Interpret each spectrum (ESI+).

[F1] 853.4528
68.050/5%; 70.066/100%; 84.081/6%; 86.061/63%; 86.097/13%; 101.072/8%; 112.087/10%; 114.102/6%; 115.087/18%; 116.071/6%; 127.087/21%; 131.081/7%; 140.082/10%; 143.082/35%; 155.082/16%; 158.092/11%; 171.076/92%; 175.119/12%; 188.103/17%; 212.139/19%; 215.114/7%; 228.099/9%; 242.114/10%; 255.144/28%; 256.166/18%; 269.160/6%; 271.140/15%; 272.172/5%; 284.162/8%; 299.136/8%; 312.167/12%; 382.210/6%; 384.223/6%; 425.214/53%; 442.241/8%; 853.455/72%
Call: Tentative composition C36H61N12O12+. Energy setting: 35.
Annotated peaks: m/z 68.050 C4H6N+; m/z 70.066 C4H8N+; m/z 84.081 C5H10N+; m/z 86.061 C4H8NO+; m/z 86.097 C5H12N+; m/z 101.072 C4H9N2O+; m/z 112.087 C5H10N3+; m/z 114.102 C5H12N3+; m/z 115.087 C5H11N2O+; m/z 116.071 C5H10NO2+; m/z 127.087 C6H11N2O+; m/z 131.081 C5H11N2O2+; m/z 140.082 C6H10N3O+; m/z 143.082 C6H11N2O2+; m/z 155.082 C7H11N2O2+; m/z 158.092 C6H12N3O2+; m/z 171.076 C7H11N2O3+; m/z 175.119 C6H15N4O2+; m/z 188.103 C7H14N3O3+; m/z 212.139 C10H18N3O2+; m/z 215.114 C8H15N4O3+; m/z 242.114 C10H16N3O4+; m/z 255.144 C10H23O7+; m/z 256.166 C12H22N3O3+; m/z 269.160 C11H25O7+; m/z 272.172 C11H22N5O3+; m/z 384.223 C16H34NO9+; m/z 853.455 C36H61N12O12+ precursor

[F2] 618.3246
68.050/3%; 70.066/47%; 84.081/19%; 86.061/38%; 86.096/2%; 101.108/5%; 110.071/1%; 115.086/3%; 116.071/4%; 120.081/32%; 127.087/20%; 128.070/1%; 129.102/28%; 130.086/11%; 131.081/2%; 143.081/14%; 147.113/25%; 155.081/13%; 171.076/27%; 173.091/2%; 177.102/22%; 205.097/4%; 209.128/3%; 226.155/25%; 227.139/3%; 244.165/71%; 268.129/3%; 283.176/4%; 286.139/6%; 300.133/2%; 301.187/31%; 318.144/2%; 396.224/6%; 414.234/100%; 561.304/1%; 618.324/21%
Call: Likely NCCCCC(NC(=O)C1CCCN1C(=O)CNC(=O)C1CC(O)CN1C(=O)C(Cc1ccccc1)NC(=O)CN)C(=O)O or a close isomer (C29H43N7O8, [M+H]+). Likely class: Carboxylic acids and derivatives. Energy setting: 35.
Annotated peaks: m/z 70.066 C4H8N+; m/z 84.081 C5H10N+; m/z 86.061 C4H8NO+; m/z 101.108 C5H13N2+; m/z 120.081 C8H10N+; m/z 127.087 C6H11N2O+; m/z 129.102 C6H13N2O+; m/z 130.086 C6H12NO2+; m/z 143.081 C6H11N2O2+; m/z 147.113 C6H15N2O2+; m/z 155.081 C7H11N2O2+; m/z 171.076 C7H11N2O3+; m/z 177.102 C10H13N2O+; m/z 205.097 C11H13N2O2+; m/z 226.155 C11H20N3O2+; m/z 244.165 C11H22N3O3+; m/z 286.139 C12H20N3O5+; m/z 301.187 C13H25N4O4+; m/z 396.224 C18H30N5O5+; m/z 414.234 C18H32N5O6+; m/z 618.324 C29H44N7O8+ precursor
Structure candidates for C29H43N7O8 [M+H]+, most likely first: NCCCCC(NC(=O)C1CCCN1C(=O)CNC(=O)C1CC(O)CN1C(=O)C(Cc1ccccc1)NC(=O)CN)C(=O)O, p=0.74; none of these, p=0.26

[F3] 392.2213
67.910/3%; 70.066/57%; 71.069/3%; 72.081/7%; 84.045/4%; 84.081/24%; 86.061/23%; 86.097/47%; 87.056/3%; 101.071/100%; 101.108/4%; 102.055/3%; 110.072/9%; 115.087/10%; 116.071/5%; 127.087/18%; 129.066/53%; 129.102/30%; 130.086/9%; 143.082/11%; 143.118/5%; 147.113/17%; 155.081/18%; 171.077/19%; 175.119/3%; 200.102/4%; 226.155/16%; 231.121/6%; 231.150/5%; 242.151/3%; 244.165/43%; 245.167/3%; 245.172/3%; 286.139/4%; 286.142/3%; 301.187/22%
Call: Small ions: 171.077 C7H11N2O3+, 155.081 C7H11N2O2+, 147.113 C6H15N2O2+, 143.118 C7H15N2O+, 143.082 C6H11N2O2+, 130.086 C6H12NO2+, 129.102 C6H13N2O+, 129.066 C5H9N2O2+, 127.087 C6H11N2O+, 116.071 C5H10NO2+, 115.087 C5H11N2O+, 110.072 C5H8N3+, 101.071 C4H9N2O+, 86.097 C5H12N+, 86.061 C4H8NO+, 84.081 C5H10N+. Often a marker: 86.097 (leucine or isoleucine immonium), 84.081 (lysine or pipecolate immonium); isomers are possible. Energy setting: 35.

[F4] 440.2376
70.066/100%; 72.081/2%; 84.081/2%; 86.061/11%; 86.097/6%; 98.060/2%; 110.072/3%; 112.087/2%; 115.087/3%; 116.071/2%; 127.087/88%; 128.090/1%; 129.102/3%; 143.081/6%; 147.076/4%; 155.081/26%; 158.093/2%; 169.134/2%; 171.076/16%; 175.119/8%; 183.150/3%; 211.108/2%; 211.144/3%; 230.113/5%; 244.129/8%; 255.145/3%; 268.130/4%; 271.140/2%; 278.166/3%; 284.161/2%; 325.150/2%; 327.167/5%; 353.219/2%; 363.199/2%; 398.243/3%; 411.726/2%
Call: Small ions: 171.076 C7H11N2O3+, 155.081 C7H11N2O2+, 143.081 C6H11N2O2+, 127.087 C6H11N2O+, 86.097 C5H12N+, 86.061 C4H8NO+. Energy setting: 35.

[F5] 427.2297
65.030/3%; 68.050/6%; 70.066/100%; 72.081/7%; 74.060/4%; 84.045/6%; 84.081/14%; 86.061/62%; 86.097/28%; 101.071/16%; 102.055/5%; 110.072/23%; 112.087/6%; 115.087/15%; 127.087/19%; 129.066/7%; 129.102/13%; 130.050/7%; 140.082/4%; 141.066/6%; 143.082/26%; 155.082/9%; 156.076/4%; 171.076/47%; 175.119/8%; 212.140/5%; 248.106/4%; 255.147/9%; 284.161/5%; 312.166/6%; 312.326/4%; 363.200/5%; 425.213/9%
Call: Tentative composition C18H31N6O6+. Energy setting: 35.
Annotated peaks: m/z 68.050 C4H6N+; m/z 70.066 C4H8N+; m/z 72.081 C4H10N+; m/z 84.045 C4H6NO+; m/z 84.081 C5H10N+; m/z 86.061 C4H8NO+; m/z 86.097 C5H12N+; m/z 101.071 C4H9N2O+; m/z 102.055 C4H8NO2+; m/z 110.072 C5H8N3+; m/z 112.087 C5H10N3+; m/z 115.087 C5H11N2O+; m/z 127.087 C6H11N2O+; m/z 129.066 C5H9N2O2+; m/z 129.102 C6H13N2O+; m/z 130.050 C5H8NO3+; m/z 140.082 C6H10N3O+; m/z 141.066 C6H9N2O2+; m/z 143.082 C6H11N2O2+; m/z 155.082 C7H11N2O2+; m/z 156.076 C6H10N3O2+; m/z 171.076 C7H11N2O3+; m/z 175.119 C6H15N4O2+; m/z 212.140 C10H18N3O2+; m/z 284.161 C13H22N3O4+ loss of C5H9N3O2; m/z 363.200 C13H27N6O6+ loss of C5H4

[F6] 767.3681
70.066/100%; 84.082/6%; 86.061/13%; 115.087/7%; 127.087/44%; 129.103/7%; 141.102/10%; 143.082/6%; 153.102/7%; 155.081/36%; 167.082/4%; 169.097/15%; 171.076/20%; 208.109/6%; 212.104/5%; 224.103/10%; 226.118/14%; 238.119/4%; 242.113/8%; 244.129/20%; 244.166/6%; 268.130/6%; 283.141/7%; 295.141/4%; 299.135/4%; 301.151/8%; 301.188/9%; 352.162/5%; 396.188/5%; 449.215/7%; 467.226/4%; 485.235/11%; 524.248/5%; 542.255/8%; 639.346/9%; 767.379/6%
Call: Small ions: 171.076 C7H11N2O3+, 169.097 C8H13N2O2+, 155.081 C7H11N2O2+, 153.102 C8H13N2O+, 143.082 C6H11N2O2+, 141.102 C7H13N2O+, 129.103 C6H13N2O+, 127.087 C6H11N2O+, 115.087 C5H11N2O+, 86.061 C4H8NO+. Energy setting: 35.

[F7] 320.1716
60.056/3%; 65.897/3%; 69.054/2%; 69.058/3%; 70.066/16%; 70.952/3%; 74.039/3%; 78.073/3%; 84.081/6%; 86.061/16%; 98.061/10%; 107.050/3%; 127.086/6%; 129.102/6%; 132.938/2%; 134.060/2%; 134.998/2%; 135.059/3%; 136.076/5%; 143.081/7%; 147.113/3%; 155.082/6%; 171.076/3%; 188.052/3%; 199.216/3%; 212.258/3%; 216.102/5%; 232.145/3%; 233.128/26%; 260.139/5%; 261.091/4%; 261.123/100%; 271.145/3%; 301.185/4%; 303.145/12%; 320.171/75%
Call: Likely N=C(N)NCCCC1NC(=O)C(Cc2ccc(O)cc2)NC1=O or a close isomer (C15H21N5O3, [M+H]+). Energy setting: 35.
Annotated peaks: m/z 70.066 C4H8N+; m/z 84.081 C5H10N+; m/z 86.061 C4H8NO+; m/z 98.061 C5H8NO+; m/z 127.086 C6H11N2O+ loss of C9H11N3O2; m/z 129.102 C6H13N2O+ loss of C9H9N3O2; m/z 136.076 C8H10NO+ loss of C7H12N4O2; m/z 143.081 C6H11N2O2+ loss of C9H11N3O; m/z 155.082 C7H11N2O2+ loss of C8H11N3O; m/z 216.102 C13H14NO2+ loss of C2H8N4O; m/z 233.128 C13H17N2O2+ loss of C2H5N3O; m/z 260.139 C14H18N3O2+ loss of CH4N2O; m/z 261.123 C14H17N2O3+ loss of CH5N3; m/z 303.145 C15H19N4O3+ loss of NH3; m/z 320.171 C15H22N5O3+ precursor
Structure candidates for C15H21N5O3 [M+H]+, most likely first: N=C(N)NCCCC1NC(=O)C(Cc2ccc(O)cc2)NC1=O, p=0.70; none of these, p=0.30

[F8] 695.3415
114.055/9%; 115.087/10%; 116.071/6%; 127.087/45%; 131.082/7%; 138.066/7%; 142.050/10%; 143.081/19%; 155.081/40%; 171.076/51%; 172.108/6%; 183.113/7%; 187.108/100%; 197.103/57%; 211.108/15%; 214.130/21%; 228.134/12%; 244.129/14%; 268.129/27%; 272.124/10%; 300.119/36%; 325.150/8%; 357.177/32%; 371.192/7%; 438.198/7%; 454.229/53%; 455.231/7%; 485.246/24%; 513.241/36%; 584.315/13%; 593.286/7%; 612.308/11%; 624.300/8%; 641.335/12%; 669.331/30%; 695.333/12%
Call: Small ions: 172.108 C7H14N3O2+, 171.076 C7H11N2O3+, 155.081 C7H11N2O2+, 143.081 C6H11N2O2+, 142.050 C6H8NO3+, 138.066 C6H8N3O+, 131.082 C5H11N2O2+, 127.087 C6H11N2O+, 116.071 C5H10NO2+, 115.087 C5H11N2O+, 114.055 C5H8NO2+. Energy setting: 35.
